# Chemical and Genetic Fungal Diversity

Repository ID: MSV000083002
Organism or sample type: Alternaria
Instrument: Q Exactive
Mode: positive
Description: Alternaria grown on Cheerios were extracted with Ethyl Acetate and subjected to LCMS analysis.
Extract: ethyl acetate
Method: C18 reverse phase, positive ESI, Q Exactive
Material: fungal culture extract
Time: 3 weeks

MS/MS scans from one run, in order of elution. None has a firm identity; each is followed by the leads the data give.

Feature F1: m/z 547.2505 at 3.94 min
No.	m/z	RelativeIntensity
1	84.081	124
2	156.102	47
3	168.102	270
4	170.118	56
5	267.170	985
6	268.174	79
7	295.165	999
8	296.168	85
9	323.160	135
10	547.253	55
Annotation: Small ions: 170.118 C9H16NO2+, 84.081 C5H10N+.

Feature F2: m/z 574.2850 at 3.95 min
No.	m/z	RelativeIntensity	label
1	81.070	154	C6H9+
2	84.081	137	C5H10N+
3	99.044	144	C5H7O2+
4	115.039	123	C5H7O3+
5	123.117	426	C9H15+
6	136.062	144
7	159.065	890	C7H11O4+
8	216.123	999	C10H18NO4+
9	360.165	622	C16H26NO8+
10	574.286	438	C27H44NO12+ precursor
Annotation: Tentative composition C27H44NO12+.

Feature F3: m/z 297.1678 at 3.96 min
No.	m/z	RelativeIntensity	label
1	81.070	80	C6H9+
2	109.065	204	C7H9O+ (C7H17NaO4 lost)
3	121.065	164	C8H9O+ (C6H17NaO4 lost)
4	122.068	140
5	137.060	293	C8H9O2+ (C6H17NaO3 lost)
6	138.063	120
7	229.122	117
8	260.137	92
9	279.158	121
10	297.167	999	C14H26NaO5+ precursor
Annotation: Tentative composition C14H26NaO5+. This scan alone may not settle the call.

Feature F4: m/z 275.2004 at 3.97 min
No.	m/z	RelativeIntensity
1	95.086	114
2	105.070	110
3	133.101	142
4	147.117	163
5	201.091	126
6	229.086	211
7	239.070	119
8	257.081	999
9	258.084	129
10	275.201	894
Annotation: Ion formula C18H27O2+; adduct and structure open.

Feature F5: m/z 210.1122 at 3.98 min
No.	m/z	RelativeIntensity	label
1	107.049	100	C7H7O+ (C4H9NO2 lost)
2	112.039	178	C5H6NO2+ (C6H10O lost)
3	145.101	80
4	154.050	999	C7H8NO3+ (C4H8 lost)
5	164.107	72	C10H14NO+ (CH2O2 lost)
6	168.065	118	C8H10NO3+ (C3H6 lost)
7	173.096	85
8	191.107	181
9	192.111	47
10	210.112	81	C11H16NO3+ precursor
Annotation: Likely formula C11H15NO3 ([M+H]+, ion C11H16NO3+).

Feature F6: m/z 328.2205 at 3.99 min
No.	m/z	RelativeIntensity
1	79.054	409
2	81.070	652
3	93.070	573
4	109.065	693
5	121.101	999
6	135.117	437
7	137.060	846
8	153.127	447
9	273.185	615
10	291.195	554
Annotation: Tentative composition C18H31O5+. The selected precursor is its M+1 isotope peak.

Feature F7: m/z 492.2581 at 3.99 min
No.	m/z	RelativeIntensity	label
1	109.065	250	C7H9O+
2	121.065	383	C8H9O+
3	137.060	462	C8H9O2+
4	149.060	170	C9H9O2+
5	176.071	232	C10H10NO2+
6	198.113	536	C10H16NO3+
7	259.133	232	C16H19O3+
8	295.154	999	C16H23O5+ (C10H15NO3 lost)
9	304.154	293	C17H22NO4+ (C9H16O4 lost)
10	492.253	193
Annotation: Tentative composition C26H38NO8+.

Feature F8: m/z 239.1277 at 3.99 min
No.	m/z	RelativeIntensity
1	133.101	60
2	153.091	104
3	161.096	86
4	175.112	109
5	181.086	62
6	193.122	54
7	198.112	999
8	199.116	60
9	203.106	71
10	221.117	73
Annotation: Likely formula C13H18O4 ([M+H]+, ion C13H19O4+). Much of the strong signal is not assigned to this ion.

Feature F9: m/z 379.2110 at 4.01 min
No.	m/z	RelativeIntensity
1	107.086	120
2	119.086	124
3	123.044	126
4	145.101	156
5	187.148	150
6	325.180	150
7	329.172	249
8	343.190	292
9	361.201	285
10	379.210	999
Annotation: Losses from the precursor: H2O to 361.201, 2 H2O to 343.190, 3 H2O to 325.180. Small ions: 145.101 C11H13+, 123.044 C7H7O2+, 119.086 C9H11+, 107.086 C8H11+.

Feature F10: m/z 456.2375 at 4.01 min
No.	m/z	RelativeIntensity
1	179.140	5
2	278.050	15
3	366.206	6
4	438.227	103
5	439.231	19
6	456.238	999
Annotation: Tentative composition C24H35NNaO6+. Another ion of the same compound would help confirm this.

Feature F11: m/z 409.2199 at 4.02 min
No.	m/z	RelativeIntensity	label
1	135.081	20	C9H11O+
2	275.126	21	C14H20NaO4+ (C6H14O3 lost)
3	331.188	65	C18H28NaO4+ (C2H6O3 lost)
4	348.186	24
5	349.198	314	C18H30NaO5+ (C2H4O2 lost)
6	350.202	42
7	390.197	35
8	391.211	68
9	392.113	37
10	409.219	999	C20H34NaO7+ precursor
Annotation: Likely formula C20H34O7 ([M+Na]+, ion C20H34NaO7+).

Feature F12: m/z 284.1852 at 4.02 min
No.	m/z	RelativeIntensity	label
1	81.070	687	C6H9+
2	93.070	493	C7H9+ (C8H17NO4 lost)
3	95.086	652	C7H11+ (C8H15NO4 lost)
4	107.086	496	C8H11+ (C7H15NO4 lost)
5	109.101	673	C8H13+ (C7H13NO4 lost)
6	177.089	569
7	179.107	637	C11H15O2+ (C4H11NO2 lost)
8	197.117	660	C11H17O3+ (C4H9NO lost)
9	247.169	999
10	265.180	529
Annotation: Likely formula C15H22O4 ([M+NH4]+, ion C15H26NO4+). This scan alone may not settle the call.

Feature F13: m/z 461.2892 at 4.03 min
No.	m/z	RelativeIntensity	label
1	251.176	120
2	309.206	114	C18H29O4+ (C9H12O2 lost)
3	311.200	187	C21H27O2+ (C6H14O4 lost)
4	337.216	182
5	389.247	145	C27H33O2+ (H8O4 lost)
6	407.258	491	C27H35O3+ (3 H2O lost)
7	425.268	999	C27H37O4+ (2 H2O lost)
8	426.272	188
9	443.279	372	C27H39O5+ (H2O lost)
10	461.291	657	C27H41O6+ precursor
Annotation: Likely formula C27H40O6 ([M+H]+, ion C27H41O6+).

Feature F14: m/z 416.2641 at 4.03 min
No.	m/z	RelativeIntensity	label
1	58.065	226
2	119.086	215	C9H11+
3	145.101	327	C11H13+
4	159.117	263	C12H15+
5	187.148	529	C14H19+
6	201.164	277	C15H21+
7	205.159	268	C14H21O+
8	327.196	322	C21H27O3+ (H11NO4 lost)
9	345.206	999	C21H29O4+ (H9NO3 lost)
10	363.217	481	C21H31O5+ (2 H2O + NH3 lost)
Annotation: Tentative composition C21H38NO7+.

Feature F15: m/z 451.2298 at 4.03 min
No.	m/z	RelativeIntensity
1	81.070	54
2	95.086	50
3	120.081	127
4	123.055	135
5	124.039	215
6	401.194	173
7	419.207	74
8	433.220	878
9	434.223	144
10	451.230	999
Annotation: Ranked ion formulas (unconfirmed): C20H31N6O6+, score 0.40. Losses from the precursor: H2O to 433.220. Small ions: 124.039 C6H6NO2+, 123.055 C6H7N2O+, 120.081 C8H10N+, 95.086 C7H11+, 81.070 C6H9+.

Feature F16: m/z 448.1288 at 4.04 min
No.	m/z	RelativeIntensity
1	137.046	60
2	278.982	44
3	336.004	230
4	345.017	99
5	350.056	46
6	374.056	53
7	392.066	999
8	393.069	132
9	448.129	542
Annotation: Likely metal adduct ion.

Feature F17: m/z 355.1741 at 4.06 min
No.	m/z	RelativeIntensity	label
1	137.060	275	C8H9O2+
2	145.101	831	C11H13+
3	159.117	579	C12H15+ (C6H12O7 lost)
4	161.096	286	C11H13O+ (C7H14O6 lost)
5	177.127	483	C12H17O+ (C6H10O6 lost)
6	179.106	497	C11H15O2+ (C7H12O5 lost)
7	205.122	999	C13H17O2+ (C5H10O5 lost)
8	223.133	718	C13H19O3+ (C5H8O4 lost)
9	301.143	284	C18H21O4+ (3 H2O lost)
10	319.154	318	C18H23O5+ (2 H2O lost)
Annotation: Likely formula C18H26O7 ([M+H]+, ion C18H27O7+).

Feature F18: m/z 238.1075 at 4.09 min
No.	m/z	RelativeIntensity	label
1	125.023	40	C6H5O3+ (C6H11NO lost)
2	138.055	250	C7H8NO2+ (C5H8O2 lost)
3	153.091	101	C9H13O2+ (C3H3NO2 lost)
4	181.086	57	C10H13O3+ (C2H3NO lost)
5	198.113	999
6	238.107	168	C12H16NO4+ precursor
Annotation: Likely formula C12H16NO4 ([M]+, ion C12H16NO4+).
Structure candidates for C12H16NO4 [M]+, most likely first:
  COC(=O)c1ccc[n+](CCCCC(=O)O)c1 (in silico): 0.12
  other: 0.88

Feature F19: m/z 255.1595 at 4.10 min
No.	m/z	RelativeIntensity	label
1	62.060	890
2	81.070	608	C6H9+ (C8H14O4 lost)
3	111.044	522	C6H7O2+ (C8H16O2 lost)
4	150.091	452
5	159.117	464	C12H15+ (C2H8O4 lost)
6	178.086	618
7	201.128	463	C14H17O+ (3 H2O lost)
8	219.138	715	C14H19O2+ (2 H2O lost)
9	237.146	602
10	238.180	999
Annotation: Ion formula C14H23O4+; adduct and structure open.

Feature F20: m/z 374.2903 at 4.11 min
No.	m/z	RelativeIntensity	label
1	62.060	81	C2H8NO+
2	81.070	70	C6H9+
3	93.070	64	C7H9+
4	135.081	119	C9H11O+
5	153.091	443	C9H13O2+
6	171.102	999	C9H15O3+
7	172.105	56
8	275.201	63	C18H27O2+ (C2H13NO3 lost)
9	311.222	61	C18H31O4+ (C2H9NO lost)
10	315.157	112
Annotation: Tentative composition C20H40NO5+.

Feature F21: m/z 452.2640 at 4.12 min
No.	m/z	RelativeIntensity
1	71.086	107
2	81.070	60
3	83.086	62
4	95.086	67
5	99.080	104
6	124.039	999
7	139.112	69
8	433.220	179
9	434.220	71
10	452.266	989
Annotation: Ranked ion formulas (unconfirmed): C24H38NO7+, score 0.48. Small ions: 139.112 C9H15O+, 124.039 C6H6NO2+, 99.080 C6H11O+, 95.086 C7H11+, 83.086 C6H11+, 81.070 C6H9+, 71.086 C5H11+.

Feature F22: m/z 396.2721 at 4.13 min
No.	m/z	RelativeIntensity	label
1	132.066	48	C5H10NO3+
2	145.101	37	C11H13+
3	159.117	107	C12H15+
4	173.133	37	C13H17+
5	201.164	37	C15H21+ (C7H17NO5 lost)
6	221.154	81	C14H21O2+ (C8H17NO3 lost)
7	229.159	168
8	247.169	212	C16H23O2+ (C6H15NO3 lost)
9	265.180	96	C16H25O3+ (C6H13NO2 lost)
10	396.276	999	C22H38NO5+ precursor
Annotation: Tentative composition C22H38NO5+.

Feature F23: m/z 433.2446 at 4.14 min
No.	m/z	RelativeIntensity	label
1	58.065	985	C3H8N+
2	124.039	264	C6H6NO2+
3	160.076	999	C10H10NO+
4	169.061	240	C7H9N2O3+
5	171.149	239	C9H19N2O+
6	199.144	288	C10H19N2O2+
7	214.119	554	C9H16N3O3+
8	217.097	224	C12H13N2O2+
9	238.155	424	C12H20N3O2+ (C10H13NO3 lost)
10	415.236	296	C22H31N4O4+ (H2O lost)
Annotation: Tentatively CC(C)CC1NC(=O)C(C)N(C)C(=O)CNC(=O)C(C(O)c2ccccc2)N(C)C1=O or a related isomer (C22H32N4O5, [M+H]+). Class: Carboxylic acids and derivatives.
Structure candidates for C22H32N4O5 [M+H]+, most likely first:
  CC(C)CC1NC(=O)C(C)N(C)C(=O)CNC(=O)C(C(O)c2ccccc2)N(C)C1=O: 0.64
  other: 0.36

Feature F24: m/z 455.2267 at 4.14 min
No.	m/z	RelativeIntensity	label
1	306.142	25	C13H21N3NaO4+ (C9H11NO lost)
2	313.163	104	C15H22N4NaO2+ (C7H10O3 lost)
3	321.190	47	C14H26N4NaO3+ (C8H6O2 lost)
4	331.174	151	C15H24N4NaO3+ (C7H8O2 lost)
5	332.177	15
6	349.184	351	C15H26N4NaO4+ (C7H6O lost)
7	350.188	42
8	455.226	999	C22H32N4NaO5+ precursor
Annotation: Tentatively CC(C)CC1NC(=O)C(C)N(C)C(=O)CNC(=O)C(C(O)c2ccccc2)N(C)C1=O or a related isomer (C22H32N4O5, [M+Na]+).
Structure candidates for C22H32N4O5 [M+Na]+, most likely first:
  CC(C)CC1NC(=O)C(C)N(C)C(=O)CNC(=O)C(C(O)c2ccccc2)N(C)C1=O: 0.52
  other: 0.48

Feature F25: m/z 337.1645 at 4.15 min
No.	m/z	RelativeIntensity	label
1	81.070	311	C6H9+
2	95.049	201	C6H7O+
3	107.049	242	C7H7O+
4	109.065	640	C7H9O+
5	127.075	303	C7H11O2+
6	135.080	230	C9H11O+
7	137.060	999	C8H9O2+
8	161.096	178	C11H13O+ (C7H12O5 lost)
9	240.967	370
10	337.162	234	C18H25O6+ precursor
Annotation: Likely formula C18H24O6 ([M+H]+, ion C18H25O6+).

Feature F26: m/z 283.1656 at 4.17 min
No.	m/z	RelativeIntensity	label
1	81.070	119	C6H9+
2	110.096	327	C7H12N+ (C7H11NO4 lost)
3	177.089	113
4	209.165	363	C12H21N2O+ (C2H2O3 lost)
5	237.160	252	C13H21N2O2+ (CH2O2 lost)
6	247.169	85
7	255.170	999	C13H23N2O3+ (CO lost)
8	256.174	87
9	265.180	109
10	283.165	836	C14H23N2O4+ precursor
Annotation: Likely formula C14H22N2O4 ([M+H]+, ion C14H23N2O4+). Class: Carboxylic acids and derivatives.

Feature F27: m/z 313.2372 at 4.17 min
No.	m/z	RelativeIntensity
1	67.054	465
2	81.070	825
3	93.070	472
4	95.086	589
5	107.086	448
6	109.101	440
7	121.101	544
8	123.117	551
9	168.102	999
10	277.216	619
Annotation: Losses from the precursor: 2 H2O to 277.216. Small ions: 123.117 C9H15+, 109.101 C8H13+, 107.086 C8H11+, 95.086 C7H11+, 93.070 C7H9+, 81.070 C6H9+, 67.054 C5H7+.

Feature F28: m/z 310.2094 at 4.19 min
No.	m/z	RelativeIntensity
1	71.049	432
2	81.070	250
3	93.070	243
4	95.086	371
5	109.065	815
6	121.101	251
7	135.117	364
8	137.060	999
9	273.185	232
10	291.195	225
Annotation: Ion formula C18H29O4+; adduct and structure open. The selected precursor is its M+1 isotope peak.

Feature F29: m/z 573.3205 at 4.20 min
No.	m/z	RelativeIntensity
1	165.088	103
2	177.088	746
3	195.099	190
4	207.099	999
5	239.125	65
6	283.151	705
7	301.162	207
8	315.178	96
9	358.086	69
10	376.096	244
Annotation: Tentative composition C36H45O6+. Another ion of the same compound would help confirm this. Much of the strong signal is not assigned to this ion.

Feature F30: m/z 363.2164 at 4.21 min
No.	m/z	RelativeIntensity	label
1	87.044	183	C4H7O2+
2	119.086	144	C9H11+
3	145.101	249	C11H13+
4	159.117	163	C12H15+
5	187.148	479	C14H19+ (C7H12O5 lost)
6	201.164	171	C15H21+ (C6H10O5 lost)
7	327.195	178	C21H27O3+ (2 H2O lost)
8	345.168	999
9	345.207	325	C21H29O4+ (H2O lost)
10	363.217	178	C21H31O5+ precursor
Annotation: Likely formula C21H30O5 ([M+H]+, ion C21H31O5+).

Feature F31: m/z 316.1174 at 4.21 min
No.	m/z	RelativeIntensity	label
1	120.044	575	C7H6NO+ (C10H12O4 lost)
2	138.055	246	C7H8NO2+ (C10H10O3 lost)
3	149.060	342	C9H9O2+ (C8H9NO3 lost)
4	156.102	300
5	179.070	144	C10H11O3+ (C7H7NO2 lost)
6	186.055	514	C11H8NO2+ (C6H10O3 lost)
7	204.066	999	C11H10NO3+ (C6H8O2 lost)
8	227.118	166
9	255.113	369
10	297.123	333
Annotation: Tentative composition C17H18NO5+.

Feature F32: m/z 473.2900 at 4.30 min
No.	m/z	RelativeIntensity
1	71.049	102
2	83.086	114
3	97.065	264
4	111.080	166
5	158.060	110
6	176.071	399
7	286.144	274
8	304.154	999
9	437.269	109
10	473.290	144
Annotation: Ion formula C28H41O6+; adduct and structure open. This scan alone may not settle the call. Much of the strong signal is not assigned to this ion.

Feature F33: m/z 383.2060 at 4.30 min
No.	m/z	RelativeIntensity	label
1	81.070	328	C6H9+
2	109.065	609	C7H9O+
3	127.075	303	C7H11O2+
4	137.060	999	C8H9O2+
5	201.164	368	C15H21+ (C5H10O7 lost)
6	225.109	273
7	245.047	521
8	305.175	224	C18H25O4+ (C2H6O3 lost)
9	323.185	712	C18H27O5+ (C2H4O2 lost)
10	347.221	364
Annotation: Tentative composition C20H31O7+.

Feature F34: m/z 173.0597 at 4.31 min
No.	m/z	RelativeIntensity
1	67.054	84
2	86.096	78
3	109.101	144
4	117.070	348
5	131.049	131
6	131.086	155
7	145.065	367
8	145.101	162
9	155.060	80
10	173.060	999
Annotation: Losses from the precursor: CO to 145.065, C2H2O to 131.049. Small ions: 117.070 C9H9+, 67.054 C5H7+.
